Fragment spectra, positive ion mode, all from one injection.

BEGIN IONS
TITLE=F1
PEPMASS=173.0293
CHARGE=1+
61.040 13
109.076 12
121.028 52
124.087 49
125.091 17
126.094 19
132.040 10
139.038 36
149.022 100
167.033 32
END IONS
Likely inorganic or metal-containing ion. This scan alone may not settle the call. tR 0.2 min.

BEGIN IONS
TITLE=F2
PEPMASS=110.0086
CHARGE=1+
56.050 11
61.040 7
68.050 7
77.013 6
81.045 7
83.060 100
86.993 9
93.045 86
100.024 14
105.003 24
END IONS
No formula scored well. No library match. tR 0.2 min.

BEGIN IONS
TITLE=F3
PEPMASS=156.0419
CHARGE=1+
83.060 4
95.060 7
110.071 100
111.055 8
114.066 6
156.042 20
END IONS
No formula scored well. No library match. tR 0.3 min.

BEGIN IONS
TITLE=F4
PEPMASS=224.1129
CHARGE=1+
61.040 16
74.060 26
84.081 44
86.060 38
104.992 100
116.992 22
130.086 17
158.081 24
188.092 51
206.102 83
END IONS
Ion C8H18NO6+, likely [M+H]+ of C8H17NO6; structure open. tR 0.3 min.
Peaks:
74.060 C3H8NO+ (C5H10O5 lost)
84.081 C5H10N+ (C3H8O6 lost)
86.060 C4H8NO+ (C4H10O5 lost)
130.086 C6H12NO2+ (C2H6O4 lost)
158.081 C7H12NO3+ (CH6O3 lost)
188.092 C8H14NO4+ (2 H2O lost)
206.102 C8H16NO5+ (H2O lost)

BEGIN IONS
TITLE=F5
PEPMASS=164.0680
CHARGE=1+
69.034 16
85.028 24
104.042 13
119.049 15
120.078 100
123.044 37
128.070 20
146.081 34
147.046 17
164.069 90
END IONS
Best ion formula, uncertain: C7H11NNaO2+. tR 0.3 min.
Peaks:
69.034 C4H5O+ (C3H6NNaO lost)
85.028 C4H5O2+ (C3H6NNa lost)
120.078 C6H11NNa+ (CO2 lost)
123.044 C7H7O2+ (H4NNa lost)
128.070 C6H10NO2+ (CHNa lost)
164.069 C7H11NNaO2+ precursor

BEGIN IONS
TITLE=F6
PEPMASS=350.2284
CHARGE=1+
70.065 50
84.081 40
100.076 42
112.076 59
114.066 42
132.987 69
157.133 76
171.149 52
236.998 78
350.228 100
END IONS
By mass alone: 171.149 C9H19N2O+, 157.133 C8H17N2O+, 114.066 C4H8N3O+, 112.076 C6H10NO+, 100.076 C5H10NO+, 84.081 C5H10N+, 70.065 C4H8N+. No formula scored well. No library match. tR 0.3 min.

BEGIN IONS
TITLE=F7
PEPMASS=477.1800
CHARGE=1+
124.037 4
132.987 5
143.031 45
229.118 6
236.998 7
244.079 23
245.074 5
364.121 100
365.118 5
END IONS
No formula scored well. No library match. tR 0.3 min.

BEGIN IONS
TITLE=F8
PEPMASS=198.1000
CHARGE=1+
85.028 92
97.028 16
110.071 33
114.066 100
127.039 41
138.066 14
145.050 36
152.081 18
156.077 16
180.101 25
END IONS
By mass alone: 156.077 C6H10N3O2+, 152.081 C7H10N3O+, 138.066 C6H8N3O+, 127.039 C6H7O3+, 114.066 C4H8N3O+, 110.071 C5H8N3+. No formula scored well. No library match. tR 0.4 min.

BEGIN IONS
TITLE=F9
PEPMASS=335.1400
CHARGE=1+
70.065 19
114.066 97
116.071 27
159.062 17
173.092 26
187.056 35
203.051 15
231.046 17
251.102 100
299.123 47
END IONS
By mass alone: 173.092 C7H13N2O3+, 116.071 C5H10NO2+, 114.066 C4H8N3O+, 70.065 C4H8N+. No formula scored well. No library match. tR 0.4 min.

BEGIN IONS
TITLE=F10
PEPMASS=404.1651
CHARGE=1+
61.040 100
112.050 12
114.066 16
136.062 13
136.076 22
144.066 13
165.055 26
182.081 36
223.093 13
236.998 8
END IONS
By mass alone: 144.066 C6H10NO3+, 136.076 C8H10NO+, 136.062 C5H6N5+, 114.066 C4H8N3O+, 112.050 C4H6N3O+. Candidate ion formulas, none certain: C16H26N3O9+ (score 0.18, explains 95%). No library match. tR 0.4 min.

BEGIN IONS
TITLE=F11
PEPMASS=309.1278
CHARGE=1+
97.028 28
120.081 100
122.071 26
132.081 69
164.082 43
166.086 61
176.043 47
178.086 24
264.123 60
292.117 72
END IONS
Best ion formula, uncertain: C11H21N2O8+. This scan alone may not settle the call. tR 0.5 min.
Peaks:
97.028 C5H5O2+
120.081 C8H10N+ (C3H11NO8 lost)
132.081 C9H10N+ (C2H11NO8 lost)
166.086 C9H12NO2+ (C2H9NO6 lost)
178.086 C10H12NO2+ (CH9NO6 lost)
Chance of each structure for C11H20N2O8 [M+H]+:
30% NC(=O)CCC(NCC(=O)C(O)C(O)C(O)CO)C(=O)O
70% something else

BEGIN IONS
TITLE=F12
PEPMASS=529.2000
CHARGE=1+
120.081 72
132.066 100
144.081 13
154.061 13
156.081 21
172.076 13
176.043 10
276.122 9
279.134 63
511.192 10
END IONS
By mass alone: 156.081 C11H10N+, 154.061 C6H8N3O2+, 144.081 C10H10N+, 132.066 C5H10NO3+, 120.081 C8H10N+. Candidate ion formulas, none certain: C19H29N8O10+ (score 0.15, explains 96%). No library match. tR 0.5 min.

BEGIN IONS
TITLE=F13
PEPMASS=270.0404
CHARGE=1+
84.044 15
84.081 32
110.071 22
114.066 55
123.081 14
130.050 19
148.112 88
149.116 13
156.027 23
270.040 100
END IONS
By mass alone: 130.050 C5H8NO3+, 114.066 C4H8N3O+, 110.071 C5H8N3+, 84.044 C4H6NO+. No formula scored well. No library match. tR 0.6 min.

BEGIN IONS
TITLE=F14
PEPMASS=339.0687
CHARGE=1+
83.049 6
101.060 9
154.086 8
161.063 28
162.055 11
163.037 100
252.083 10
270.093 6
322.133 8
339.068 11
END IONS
Neutral losses: C6H8O6 to 163.037. By mass alone: 101.060 C5H9O2+, 83.049 C5H7O+. No formula scored well. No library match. tR 0.6 min.

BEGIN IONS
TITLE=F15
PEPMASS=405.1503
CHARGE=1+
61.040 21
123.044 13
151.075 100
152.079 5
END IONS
Candidate ion formulas, none certain: C16H25N2O10+ (score 0.63, explains 95%). If right, neutral C16H24N2O10, [M+H]+. Under C16H25N2O10+: peaks explained: 151.075 C9H11O2+, 123.044 C7H7O2+. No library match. tR 0.7 min.

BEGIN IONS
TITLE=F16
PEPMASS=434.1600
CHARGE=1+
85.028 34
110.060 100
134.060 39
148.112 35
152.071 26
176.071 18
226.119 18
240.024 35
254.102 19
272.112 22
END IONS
By mass alone: 152.071 C8H10NO2+, 148.112 C10H14N+, 110.060 C6H8NO+, 85.028 C4H5O2+. No formula scored well. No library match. tR 0.7 min.

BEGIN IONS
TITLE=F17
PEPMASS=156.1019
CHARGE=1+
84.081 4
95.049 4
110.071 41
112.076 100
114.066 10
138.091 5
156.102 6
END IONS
Ion C8H14NO2+, likely [M+H]+ of C8H13NO2; structure open. tR 0.7 min.
Peaks:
84.081 C5H10N+ (C3H4O2 lost)
95.049 C6H7O+ (C2H7NO lost)
112.076 C6H10NO+ (C2H4O lost)
138.091 C8H12NO+ (H2O lost)
156.102 C8H14NO2+ precursor

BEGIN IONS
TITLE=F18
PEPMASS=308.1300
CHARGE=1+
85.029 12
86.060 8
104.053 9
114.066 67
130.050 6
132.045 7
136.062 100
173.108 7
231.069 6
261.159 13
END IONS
By mass alone: 136.062 C5H6N5+, 130.050 C5H8NO3+, 86.060 C4H8NO+, 85.029 C4H5O2+. No formula scored well. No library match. tR 0.7 min.

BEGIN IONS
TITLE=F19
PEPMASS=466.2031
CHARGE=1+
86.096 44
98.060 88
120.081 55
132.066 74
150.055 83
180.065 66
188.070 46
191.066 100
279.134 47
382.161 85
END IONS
Ion C18H32N3O11+, likely [M+H]+ of C18H31N3O11; structure open. tR 0.8 min.
Peaks:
86.096 C5H12N+
98.060 C5H8NO+
120.081 C8H10N+
132.066 C5H10NO3+
150.055 C8H8NO2+
180.065 C9H10NO3+
188.070 C11H10NO2+
191.066 C6H11N2O5+
382.161 C17H24N3O7+ (CH8O4 lost)

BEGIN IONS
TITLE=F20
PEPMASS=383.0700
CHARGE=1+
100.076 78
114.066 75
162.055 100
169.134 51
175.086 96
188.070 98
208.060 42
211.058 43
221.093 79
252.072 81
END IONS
By mass alone: 169.134 C9H17N2O+, 114.066 C4H8N3O+, 100.076 C5H10NO+. No formula scored well. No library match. tR 0.8 min.

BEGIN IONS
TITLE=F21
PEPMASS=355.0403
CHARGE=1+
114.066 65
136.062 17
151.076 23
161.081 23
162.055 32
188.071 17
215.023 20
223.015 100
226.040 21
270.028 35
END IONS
By mass alone: 151.076 C9H11O2+, 136.062 C5H6N5+, 114.066 C4H8N3O+. No formula scored well. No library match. tR 0.9 min.

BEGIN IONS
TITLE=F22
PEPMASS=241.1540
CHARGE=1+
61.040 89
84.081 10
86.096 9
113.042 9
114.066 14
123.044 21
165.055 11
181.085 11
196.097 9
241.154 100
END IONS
Best ion formula, uncertain: C12H21N2O3+. tR 0.9 min.
Peaks:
84.081 C5H10N+ (C7H11NO3 lost)
86.096 C5H12N+ (C7H9NO3 lost)
123.044 C7H7O2+ (C5H14N2O lost)
181.085 C10H13O3+ (C2H8N2 lost)
196.097 C10H14NO3+ (C2H7N lost)
241.154 C12H21N2O3+ precursor

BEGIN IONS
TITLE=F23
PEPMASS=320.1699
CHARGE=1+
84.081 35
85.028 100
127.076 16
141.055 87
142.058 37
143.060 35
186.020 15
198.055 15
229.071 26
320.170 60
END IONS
Ion C14H26NO7+, likely [M+H]+ of C14H25NO7; structure open. tR 1.0 min.
Peaks:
84.081 C5H10N+
85.028 C4H5O2+
127.076 C7H11O2+ (C7H15NO5 lost)
141.055 C7H9O3+ (C7H17NO4 lost)
320.170 C14H26NO7+ precursor

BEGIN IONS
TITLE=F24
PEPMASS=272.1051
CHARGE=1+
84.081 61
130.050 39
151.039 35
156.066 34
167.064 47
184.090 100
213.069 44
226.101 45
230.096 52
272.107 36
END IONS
Ion C11H18N3O3S+, likely [M+H]+ of C11H17N3O3S; structure open. tR 1.0 min.
Peaks:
84.081 C5H10N+ (C6H8N2O3S lost)
130.050 C5H8NO3+ (C6H10N2S lost)
151.039 C8H7O3+ (C3H11N3S lost)
156.066 C7H10NO3+ (C4H8N2S lost)
167.064 C8H11N2S+ (C3H7NO3 lost)
184.090 C8H14N3S+ (C3H4O3 lost)
213.069 C9H13N2O2S+ (C2H5NO lost)
226.101 C10H16N3OS+ (CH2O2 lost)
230.096 C9H16N3O2S+ (C2H2O lost)
272.107 C11H18N3O3S+ precursor

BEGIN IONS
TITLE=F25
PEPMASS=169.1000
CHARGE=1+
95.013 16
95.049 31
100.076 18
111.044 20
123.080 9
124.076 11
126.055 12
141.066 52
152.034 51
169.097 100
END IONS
No formula scored well. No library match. tR 1.1 min.

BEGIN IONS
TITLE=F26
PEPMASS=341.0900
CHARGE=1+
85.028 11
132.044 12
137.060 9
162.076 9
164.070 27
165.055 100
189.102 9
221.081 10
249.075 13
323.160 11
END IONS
By mass alone: 85.028 C4H5O2+. No formula scored well. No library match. tR 1.2 min.

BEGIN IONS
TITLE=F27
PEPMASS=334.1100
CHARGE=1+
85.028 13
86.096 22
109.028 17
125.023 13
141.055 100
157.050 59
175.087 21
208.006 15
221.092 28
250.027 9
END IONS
By mass alone: 157.050 C7H9O4+, 141.055 C7H9O3+, 125.023 C6H5O3+, 109.028 C6H5O2+, 86.096 C5H12N+, 85.028 C4H5O2+. No formula scored well. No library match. tR 1.2 min.

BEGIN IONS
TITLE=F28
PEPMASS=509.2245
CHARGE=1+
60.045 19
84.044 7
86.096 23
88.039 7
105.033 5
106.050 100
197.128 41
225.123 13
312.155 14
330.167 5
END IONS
By mass alone: 106.050 C3H8NO3+, 88.039 C3H6NO2+, 86.096 C5H12N+, 84.044 C4H6NO+, 60.045 C2H6NO+. No formula scored well. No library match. tR 1.2 min.

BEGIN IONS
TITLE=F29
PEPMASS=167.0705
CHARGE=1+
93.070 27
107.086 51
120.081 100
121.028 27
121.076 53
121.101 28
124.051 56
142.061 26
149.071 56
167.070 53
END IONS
Neutral losses: C2H6O to 121.028, C2H2O3 to 93.070. By mass alone: 124.051 C5H6N3O+, 121.076 C7H9N2+, 107.086 C8H11+, 93.070 C7H9+. No formula scored well. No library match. tR 1.3 min.

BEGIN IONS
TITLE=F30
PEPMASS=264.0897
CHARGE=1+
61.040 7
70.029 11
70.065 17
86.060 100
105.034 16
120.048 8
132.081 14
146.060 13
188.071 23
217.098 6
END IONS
Candidate ion formulas, none certain: C13H15ClN3O+ (score 0.80, explains 74%). If right, neutral C13H14ClN3O, [M+H]+. Under C13H15ClN3O+: fragments: 146.060 C9H8NO+, 132.081 C9H10N+, 105.034 C7H5O+, 86.060 C4H8NO+, 70.065 C4H8N+, 70.029 C3H4NO+. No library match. tR 1.3 min.

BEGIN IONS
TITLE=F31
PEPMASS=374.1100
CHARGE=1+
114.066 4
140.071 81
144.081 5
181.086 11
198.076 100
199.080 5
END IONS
By mass alone: 144.081 C10H10N+, 140.071 C7H10NO2+. Candidate ion formulas, none certain: C14H21N3O7P+ (score 0.15, explains 97%). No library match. tR 1.3 min.

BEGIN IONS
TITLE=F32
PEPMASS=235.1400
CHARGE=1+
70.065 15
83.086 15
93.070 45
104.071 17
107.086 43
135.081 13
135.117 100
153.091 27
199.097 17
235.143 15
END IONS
By mass alone: 135.117 C10H15+, 107.086 C8H11+, 104.071 C4H10NO2+, 93.070 C7H9+, 83.086 C6H11+, 70.065 C4H8N+. No formula scored well. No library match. tR 1.4 min.

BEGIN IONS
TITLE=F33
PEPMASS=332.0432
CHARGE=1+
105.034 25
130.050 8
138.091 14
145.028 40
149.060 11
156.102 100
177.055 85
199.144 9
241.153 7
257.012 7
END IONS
By mass alone: 138.091 C8H12NO+, 130.050 C5H8NO3+. Candidate ion formulas, none certain: C12H14NO8S+ (score 0.47, explains 75%). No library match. tR 1.4 min.

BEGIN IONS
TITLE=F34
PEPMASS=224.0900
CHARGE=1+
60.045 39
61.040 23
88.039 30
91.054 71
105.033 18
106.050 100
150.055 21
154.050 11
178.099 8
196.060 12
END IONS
[M+H]+ of C11H13NO4; best candidate, uncertain: phenylacetylserine, O=C(Cc1ccccc1)NC(CO)C(=O)O. tR 1.4 min.
Peaks:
60.045 C2H6NO+ (C9H8O3 lost)
88.039 C3H6NO2+ (C8H8O2 lost)
91.054 C7H7+ (C4H7NO4 lost)
105.033 C7H5O+ (C4H9NO3 lost)
106.050 C3H8NO3+ (C8H6O lost)
150.055 C8H8NO2+ (C3H6O2 lost)
154.050 C7H8NO3+ (C4H6O lost)
196.060 C9H10NO4+ (C2H4 lost)
Chance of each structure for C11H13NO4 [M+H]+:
57% phenylacetylserine, O=C(Cc1ccccc1)NC(CO)C(=O)O
43% something else

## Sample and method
Source: Homo sapiens
Acquired on: Q Exactive
Preparation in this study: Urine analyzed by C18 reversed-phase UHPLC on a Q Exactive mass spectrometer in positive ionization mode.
Clinical group: type 1 diabetes
Material: urine
Method: C18 RP-UHPLC positive mode, Q Exactive
Title: SEED Grants - - Urine
Repository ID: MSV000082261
